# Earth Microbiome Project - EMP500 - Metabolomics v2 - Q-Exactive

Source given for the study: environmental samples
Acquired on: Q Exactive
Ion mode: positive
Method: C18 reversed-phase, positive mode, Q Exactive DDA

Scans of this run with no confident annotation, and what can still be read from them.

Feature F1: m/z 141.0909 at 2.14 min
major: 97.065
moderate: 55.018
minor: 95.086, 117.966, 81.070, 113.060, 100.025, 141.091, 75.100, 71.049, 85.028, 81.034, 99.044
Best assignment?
Ion C8H13O2+, likely [M+H]+ of C8H12O2; structure open. A better scan would help confirm this. (p = 0.70).
Assigned peaks: 141.091 precursor | 113.060 C6H9O2+ loss of C2H4 | 97.065 C6H9O+ loss of C2H4O | 95.086 C7H11+ loss of CH2O2 | 81.070 C6H9+ loss of C2H4O2 | 55.018 C3H3O+ loss of C5H10O

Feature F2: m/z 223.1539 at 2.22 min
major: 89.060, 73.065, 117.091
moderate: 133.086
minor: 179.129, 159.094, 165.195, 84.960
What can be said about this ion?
Likely 3,6,9,12-Tetraoxatetradecan-1-ol, CCOCCOCCOCCOCCO (C10H22O5, [M+H]+). Class: Organooxygen compounds. (p = 0.80).
Structure candidates for C10H22O5 [M+H]+, most likely first: 3,6,9,12-Tetraoxatetradecan-1-ol, CCOCCOCCOCCOCCO: 0.80 | other: 0.20
Assigned peaks: 133.086 C6H13O3+ loss of C4H10O2 | 117.091 C6H13O2+ | 89.060 C4H9O2+ | 73.065 C4H9O+

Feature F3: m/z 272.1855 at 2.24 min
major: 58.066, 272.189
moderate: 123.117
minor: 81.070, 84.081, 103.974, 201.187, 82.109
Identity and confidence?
Tentative formulas, best first: C14H26NO4+, score 0.87. Assuming C14H26NO4+: main product ions: 123.117 C9H15+, 84.081 C5H10N+, 81.070 C6H9+, 58.066 C3H8N+.

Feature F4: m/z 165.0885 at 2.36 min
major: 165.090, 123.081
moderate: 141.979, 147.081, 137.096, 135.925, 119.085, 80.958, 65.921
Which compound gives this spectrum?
[M+Na]+ of C8H14O2; best candidate, uncertain: gamma-Octanolactone, CCCCC1CCC(=O)O1.

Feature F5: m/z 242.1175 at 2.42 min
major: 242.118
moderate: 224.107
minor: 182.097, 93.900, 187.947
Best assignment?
[M+H]+ of C15H15NO2; best candidate, uncertain: Mefenamic acid, Cc1cccc(Nc2ccccc2C(=O)O)c1C. (p = 0.59).
Structure candidates for C15H15NO2 [M+H]+, most likely first: Mefenamic acid, Cc1cccc(Nc2ccccc2C(=O)O)c1C: 0.59 | other: 0.41
Assigned peaks: 242.118 precursor | 224.107 C15H14NO+ loss of H2O | 182.097 C13H12N+ loss of C2H4O2

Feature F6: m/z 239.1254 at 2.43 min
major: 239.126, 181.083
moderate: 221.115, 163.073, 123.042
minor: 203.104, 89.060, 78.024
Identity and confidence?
Ion C11H20NaO4+, likely [M+Na]+ of C11H20O4; structure open. (p = 0.89).
Assigned peaks: 239.126 precursor | 221.115 C11H18NaO3+ loss of H2O | 181.083 C8H14NaO3+ loss of C3H6O | 163.073 C8H12NaO2+ loss of C3H8O2 | 123.042 C5H8NaO2+

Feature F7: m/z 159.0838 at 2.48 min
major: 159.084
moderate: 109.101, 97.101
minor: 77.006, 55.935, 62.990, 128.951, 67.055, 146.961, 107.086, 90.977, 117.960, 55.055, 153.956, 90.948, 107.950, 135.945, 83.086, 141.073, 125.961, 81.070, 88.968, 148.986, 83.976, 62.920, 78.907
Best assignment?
Ion C8H15OS+, likely [M+H]+ of C8H14OS; structure open. (p = 0.75).
Structure candidates for C8H14OS [M+H]+, most likely first: 1-oxido-4-propan-2-ylidenethian-1-ium, CC(C)=C1CC[S+]([O-])CC1: 0.05 | O=S=CCC1CCCCC1 (in silico): 0.05 | other: 0.90
Assigned peaks: 159.084 precursor | 141.073 C8H13S+ loss of H2O | 109.101 C8H13+ loss of H2OS | 107.086 C8H11+ loss of H4OS | 97.101 C7H13+ loss of CH2OS | 83.086 C6H11+ loss of C2H4OS | 77.006 C2H5OS+ loss of C6H10 | 67.055 C5H7+ loss of C3H8OS | 62.990 CH3OS+ loss of C7H12 | 55.055 C4H7+

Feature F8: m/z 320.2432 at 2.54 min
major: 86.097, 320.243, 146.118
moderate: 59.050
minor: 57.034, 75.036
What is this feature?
Ion formula probably C16H34NO5+. Another ion of the same compound would help confirm this. (p = 0.62).
Assigned peaks: 320.243 precursor | 146.118 C7H16NO2+ | 86.097 C5H12N+ | 59.050 C3H7O+

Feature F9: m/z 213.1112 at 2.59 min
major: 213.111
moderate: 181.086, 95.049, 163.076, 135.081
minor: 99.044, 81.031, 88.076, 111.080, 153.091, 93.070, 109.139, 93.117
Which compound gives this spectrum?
Precursor loses CH4O to 181.086, C2H4O2 to 153.091. Low-mass fragments fit 153.091 C9H13O2+, 135.081 C9H11O+, 111.080 C7H11O+, 99.044 C5H7O2+, 95.049 C6H7O+, 93.070 C7H9+, 88.076 C4H10NO+.

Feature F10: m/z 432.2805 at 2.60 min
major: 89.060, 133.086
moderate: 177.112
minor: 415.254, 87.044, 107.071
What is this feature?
Likely Nonaethylene glycol, OCCOCCOCCOCCOCCOCCOCCOCCOCCO (C18H38O10, [M+NH4]+). Class: Organooxygen compounds. (p = 0.88).
Structure candidates for C18H38O10 [M+NH4]+, most likely first: Nonaethylene glycol, OCCOCCOCCOCCOCCOCCOCCOCCOCCO: 0.88 | other: 0.12
Assigned peaks: 415.254 C18H39O10+ loss of NH3 | 177.112 C8H17O4+ | 133.086 C6H13O3+ | 89.060 C4H9O2+ | 87.044 C4H7O2+

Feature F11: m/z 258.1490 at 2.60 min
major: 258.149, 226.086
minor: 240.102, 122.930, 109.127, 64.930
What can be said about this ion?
Ion formula probably C16H20NO2+.

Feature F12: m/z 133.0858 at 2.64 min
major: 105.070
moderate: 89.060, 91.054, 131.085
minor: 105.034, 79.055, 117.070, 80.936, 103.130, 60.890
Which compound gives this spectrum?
Ion formula probably C6H13O3+. May be an in-source fragment.

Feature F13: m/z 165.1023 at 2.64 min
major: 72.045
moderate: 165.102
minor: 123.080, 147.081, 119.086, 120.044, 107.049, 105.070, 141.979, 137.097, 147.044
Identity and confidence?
Likely Fenuron, CN(C)C(=O)Nc1ccccc1 (C9H12N2O, [M+H]+). Class: Benzene and substituted derivatives. (p = 0.87).
Structure candidates for C9H12N2O [M+H]+, most likely first: Fenuron, CN(C)C(=O)Nc1ccccc1: 0.87 | other: 0.13
Assigned peaks: 165.102 precursor | 123.080 C8H11O+ loss of CH2N2 | 72.045 C3H6NO+ loss of C6H7N

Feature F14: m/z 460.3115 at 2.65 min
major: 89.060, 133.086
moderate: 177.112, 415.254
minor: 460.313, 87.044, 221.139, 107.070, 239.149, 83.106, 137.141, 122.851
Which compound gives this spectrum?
[M+NH4]+ of C20H42O10; best candidate, uncertain: PEG-10EO, CCOCCOCCOCCOCCOCCOCCOCCOCCOCCO. Class: Organooxygen compounds. (p = 0.54).
Structure candidates for C20H42O10 [M+NH4]+, most likely first: PEG-10EO, CCOCCOCCOCCOCCOCCOCCOCCOCCOCCO: 0.54 | other: 0.46
Assigned peaks: 460.313 precursor | 415.254 C18H39O10+ loss of C2H7N | 221.139 C10H21O5+ | 177.112 C8H17O4+ | 133.086 C6H13O3+ | 107.070 C4H11O3+ | 89.060 C4H9O2+ | 87.044 C4H7O2+

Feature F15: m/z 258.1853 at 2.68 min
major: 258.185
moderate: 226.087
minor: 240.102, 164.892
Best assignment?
Ion formula probably C17H24NO+.
